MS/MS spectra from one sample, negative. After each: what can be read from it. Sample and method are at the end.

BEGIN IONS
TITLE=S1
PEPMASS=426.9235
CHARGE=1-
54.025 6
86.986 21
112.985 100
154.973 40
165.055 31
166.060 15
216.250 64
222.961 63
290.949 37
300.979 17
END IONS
Likely inorganic or metal-containing ion. Confidence 0.80. RT 632 s. CE 40.

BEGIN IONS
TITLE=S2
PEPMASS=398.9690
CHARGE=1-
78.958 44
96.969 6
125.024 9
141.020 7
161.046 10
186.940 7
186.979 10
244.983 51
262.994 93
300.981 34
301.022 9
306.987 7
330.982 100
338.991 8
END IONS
Likely inorganic or metal-containing ion. Confidence 0.80. RT 632 s. CE 40.

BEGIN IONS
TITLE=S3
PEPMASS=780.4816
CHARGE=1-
88.942 34
167.043 31
300.970 61
301.011 100 C11H10O8P-
END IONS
Ion formula probably C42H71NO10P-. Class: Glycerophospholipids. This scan alone may not settle the call. Confidence 0.79. RT 632 s. CE 40.

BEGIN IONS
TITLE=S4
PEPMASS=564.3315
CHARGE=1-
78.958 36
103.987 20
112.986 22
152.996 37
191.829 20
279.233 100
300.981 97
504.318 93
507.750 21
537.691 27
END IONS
Ion formula probably C27H51NO9P-. This scan alone may not settle the call. RT 632 s. CE 40.

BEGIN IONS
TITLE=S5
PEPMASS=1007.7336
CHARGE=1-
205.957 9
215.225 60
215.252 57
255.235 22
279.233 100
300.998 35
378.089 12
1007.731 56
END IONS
Ion formula probably C58H104O11P-. RT 633 s. CE 40.

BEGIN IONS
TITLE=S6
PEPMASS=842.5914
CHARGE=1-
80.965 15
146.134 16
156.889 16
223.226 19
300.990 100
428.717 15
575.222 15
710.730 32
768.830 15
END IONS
Ion formula probably C46H85NO10P-. Much of the strong signal is not assigned to this ion. RT 633 s. CE 40.

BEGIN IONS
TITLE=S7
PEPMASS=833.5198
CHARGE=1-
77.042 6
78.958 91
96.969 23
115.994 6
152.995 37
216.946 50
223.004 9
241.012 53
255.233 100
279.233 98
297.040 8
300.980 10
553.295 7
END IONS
The ion is C43H78O13P-. RT 634 s. CE 40.

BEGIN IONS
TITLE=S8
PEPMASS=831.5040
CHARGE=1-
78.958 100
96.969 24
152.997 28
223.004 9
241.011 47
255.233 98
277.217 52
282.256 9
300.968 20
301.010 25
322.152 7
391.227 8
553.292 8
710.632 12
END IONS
Ion C43H76O13P-, likely [M-H]- of C43H77O13P; structure open. RT 634 s. CE 40.

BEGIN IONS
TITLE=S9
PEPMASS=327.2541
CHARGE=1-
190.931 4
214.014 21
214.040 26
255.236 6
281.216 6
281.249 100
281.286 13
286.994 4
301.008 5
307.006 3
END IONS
The ion is C19H35O4-. RT 635 s. CE 40.

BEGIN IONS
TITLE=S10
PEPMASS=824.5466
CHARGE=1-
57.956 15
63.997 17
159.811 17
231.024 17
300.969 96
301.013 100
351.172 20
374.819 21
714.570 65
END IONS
Ion formula probably C45H79NO10P-. This scan alone may not settle the call. The spectrum may be mixed. RT 636 s. CE 40.

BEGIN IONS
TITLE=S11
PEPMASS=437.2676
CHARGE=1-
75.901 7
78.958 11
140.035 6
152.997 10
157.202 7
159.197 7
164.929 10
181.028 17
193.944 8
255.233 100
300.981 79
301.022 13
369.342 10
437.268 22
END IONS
Ion formula probably C21H42O7P-. RT 637 s. CE 40.

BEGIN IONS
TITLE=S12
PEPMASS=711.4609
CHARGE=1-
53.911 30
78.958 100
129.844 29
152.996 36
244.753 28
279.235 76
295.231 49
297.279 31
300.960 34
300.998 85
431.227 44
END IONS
Tentatively the lipid PA 36:4;O (C39H69O9P, [M-H]-). RT 639 s. CE 40.

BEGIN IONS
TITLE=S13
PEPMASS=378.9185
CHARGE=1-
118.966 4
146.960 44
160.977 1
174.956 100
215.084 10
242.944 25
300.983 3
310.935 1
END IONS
Likely inorganic or metal-containing ion. Confidence 0.80. RT 639 s. CE 40.

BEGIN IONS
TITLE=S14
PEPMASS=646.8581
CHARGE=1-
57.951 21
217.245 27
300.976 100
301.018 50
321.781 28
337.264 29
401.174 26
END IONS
Likely inorganic or metal-containing ion. This scan alone may not settle the call. Confidence 0.78. RT 639 s. CE 40.

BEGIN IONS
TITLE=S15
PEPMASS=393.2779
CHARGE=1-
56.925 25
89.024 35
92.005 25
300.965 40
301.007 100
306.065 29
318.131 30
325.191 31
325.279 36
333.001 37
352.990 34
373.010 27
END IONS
The ion is C25H38NaO2-. Another ion of the same compound would help confirm this. Much of the strong signal is not assigned to this ion. RT 641 s. CE 40.

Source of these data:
Organism or sample type: Triticum aestivum
Mass spectrometer: Thermo Q Exactive HF-X Orbitrap
Strain: Zhoumai 22
Material: grain
Method: negative polarity, C18
Extract: 80% methanol
Sample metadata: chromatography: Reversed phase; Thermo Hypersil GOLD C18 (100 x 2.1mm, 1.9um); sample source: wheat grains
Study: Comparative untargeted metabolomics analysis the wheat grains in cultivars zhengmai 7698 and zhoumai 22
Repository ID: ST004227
